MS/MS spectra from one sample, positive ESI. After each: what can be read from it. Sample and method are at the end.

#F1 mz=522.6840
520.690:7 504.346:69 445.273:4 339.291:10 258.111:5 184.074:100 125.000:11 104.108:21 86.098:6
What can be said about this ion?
By mass alone: 104.108 C5H14NO+, 86.098 C5H12N+. Commonly read as 104.108 (choline), though other structures fit. Formula: undetermined. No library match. Retention time: 1.7 min.

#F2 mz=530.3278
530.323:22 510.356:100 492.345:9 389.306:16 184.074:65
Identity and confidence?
Tentative composition C27H49NO7P+. Retention time: 1.9 min.

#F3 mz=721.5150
721.507:69[precursor] 662.438:48 633.452:100[C32H66NaO10+ (loss of C4H8O2)] 628.501:36 617.172:4 616.176:13 591.424:5 589.440:4 415.255:5[C18H39O10+] 184.073:12
Identity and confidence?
Tentative composition C36H74NaO12+. This ion alone may not settle the call. (p = 0.60). Retention time: 2.3 min.

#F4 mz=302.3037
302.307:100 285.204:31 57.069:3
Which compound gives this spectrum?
Tentative composition C18H40NO2+. A better scan would help confirm this. Retention time: 3.2 min.

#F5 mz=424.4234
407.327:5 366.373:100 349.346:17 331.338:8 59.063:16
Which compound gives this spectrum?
Candidate ion formulas, none certain: C26H54N3O+, score 0.09. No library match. Retention time: 5.4 min.

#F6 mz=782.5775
754.538:100[C42H77NO8P+ (loss of C2H4)] 185.076:8 184.073:65[C5H15NO4P+]
Which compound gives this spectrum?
Tentative composition C44H81NO8P+. Likely class: Glycerophospholipids. (p = 0.77). Retention time: 5.7 min.

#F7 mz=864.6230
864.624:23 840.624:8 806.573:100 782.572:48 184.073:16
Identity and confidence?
Tentative composition C46H88NO13+. What was isolated is the M+2 isotope of that ion. Retention time: 6.0 min.

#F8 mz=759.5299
744.591:66 185.076:8 184.073:100[C5H15NO4P+]
What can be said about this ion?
Likely the lipid PC 32:4;O (C40H72NO9P, [M+NH4]+). (p = 0.81). Retention time: 6.7 min.

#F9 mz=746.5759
694.535:6[C37H77NO8P+ (loss of C4H4)] 605.542:100 604.538:14[C35H75NO4P+] 603.536:8[C39H71O4+] 579.534:46[C37H71O4+] 184.073:72[C5H15NO4P+]
Which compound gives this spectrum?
Tentative composition C41H81NO8P+. (p = 0.59). Retention time: 7.1 min.

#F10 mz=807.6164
766.611:100 748.562:17 624.568:11 579.534:5 184.073:36[C5H15NO4P+]
Which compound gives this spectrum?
A weak lead: PS O-37:1, C43H84NO9P, [M+NH4]+. A better scan would help confirm this. (p = 0.66). Retention time: 7.4 min.

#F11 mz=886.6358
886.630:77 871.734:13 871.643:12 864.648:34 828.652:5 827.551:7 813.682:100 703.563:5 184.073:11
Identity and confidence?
Tentative composition C50H90NNaO8P+. This ion alone may not settle the call. Some main peaks are unassigned, so the spectrum may be mixed. Retention time: 7.8 min.

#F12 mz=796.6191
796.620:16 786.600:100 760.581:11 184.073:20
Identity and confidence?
Tentative composition C44H88NNaO7P+. This ion alone may not settle the call. Some main peaks are unassigned, so the spectrum may be mixed. Retention time: 8.1 min.

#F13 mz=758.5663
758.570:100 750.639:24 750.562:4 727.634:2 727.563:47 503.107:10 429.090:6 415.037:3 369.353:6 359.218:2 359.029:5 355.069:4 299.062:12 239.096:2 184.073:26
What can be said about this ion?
Tentative composition C42H81NO8P+. Retention time: 8.6 min.

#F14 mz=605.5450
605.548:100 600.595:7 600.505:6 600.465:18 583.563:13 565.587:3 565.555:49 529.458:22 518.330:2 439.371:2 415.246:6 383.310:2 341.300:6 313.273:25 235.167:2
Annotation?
The ion is C37H74NaO4+. This ion alone may not settle the call. Retention time: 9.0 min.

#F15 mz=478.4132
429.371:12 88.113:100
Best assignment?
By mass alone: 88.113 C5H14N+. Candidate ion formulas, none certain: C26H56NO6+, score 0.20. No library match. Retention time: 9.6 min.

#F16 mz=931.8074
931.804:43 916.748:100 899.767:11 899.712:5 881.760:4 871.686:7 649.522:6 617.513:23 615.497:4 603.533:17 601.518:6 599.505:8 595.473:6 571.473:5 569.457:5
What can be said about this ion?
Tentative composition C57H107N2O7+. This ion alone may not settle the call. Retention time: 9.8 min.

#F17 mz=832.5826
832.586:100[precursor] 815.708:7 773.518:7 649.529:6 649.505:4 577.509:3 559.463:4 558.454:3 535.468:3 534.454:7 449.340:9 449.298:2 429.373:45 429.258:3 401.337:4 367.340:4 184.072:15 165.091:5[C10H13O2+]
Which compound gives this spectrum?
Tentative composition C46H84NNaO8P+. A better scan would help confirm this. (p = 0.69). Retention time: 9.8 min.

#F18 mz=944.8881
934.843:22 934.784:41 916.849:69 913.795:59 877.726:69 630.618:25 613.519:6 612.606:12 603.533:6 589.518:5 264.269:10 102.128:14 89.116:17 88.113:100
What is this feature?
By mass alone: 102.128 C6H16N+, 88.113 C5H14N+. Formula: undetermined. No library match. Retention time: 10.3 min.

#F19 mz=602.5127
602.520:31[precursor] 436.343:10[C26H46NO4+] 369.353:100[C27H45+] 167.031:4 149.023:6[C8H5O3+] 88.113:25
Identity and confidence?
Tentative composition C38H68NO4+. Likely class: Steroids and steroid derivatives. (p = 0.76). Retention time: 11.2 min.

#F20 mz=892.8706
892.869:46[precursor] 875.844:8[C57H111O5+ (loss of NH3)] 810.601:100 619.603:39[C41H79O3+] 605.550:4 593.587:48[C39H77O3+] 591.571:10[C39H75O3+] 577.521:8 184.073:11
What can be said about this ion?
The ion is C57H114NO5+. Likely class: Glycerolipids. (p = 1.00). Retention time: 11.6 min.

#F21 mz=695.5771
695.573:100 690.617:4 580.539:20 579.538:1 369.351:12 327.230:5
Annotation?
Tentative composition C47H76NaO2+. Retention time: 12.2 min.

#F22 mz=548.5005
548.504:78[precursor] 531.495:5 531.474:7[C35H63O3+ (loss of NH3)] 531.412:18 475.414:100[C31H55O3+ (loss of C4H11N)] 468.392:10 451.364:8 419.352:73[C27H47O3+] 219.175:5[C15H23O+] 167.070:21[C9H11O3+] 163.111:6[C11H15O+] 149.059:34[C9H9O2+]
Best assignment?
Likely Irganox 1076, CCCCCCCCCCCCCCCCCCOC(=O)CCc1cc(C(C)(C)C)c(O)c(C(C)(C)C)c1 or a close isomer (C35H62O3, [M+NH4]+). Likely class: Fatty Acyls. (p = 0.86). Retention time: 12.4 min.
Structure candidates for C35H62O3 [M+NH4]+, most likely first: Irganox 1076, CCCCCCCCCCCCCCCCCCOC(=O)CCc1cc(C(C)(C)C)c(O)c(C(C)(C)C)c1: 0.38 | octadecyl 3-(2,3-ditert-butyl-4-hydroxyphenyl)propanoate, CCCCCCCCCCCCCCCCCCOC(=O)CCc1ccc(O)c(C(C)(C)C)c1C(C)(C)C: 0.03 | none of these: 0.59

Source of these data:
Species: Mus musculus
Time: 10 months
Material: plasma
Treatment: maternal Western diet plus BPA
Study: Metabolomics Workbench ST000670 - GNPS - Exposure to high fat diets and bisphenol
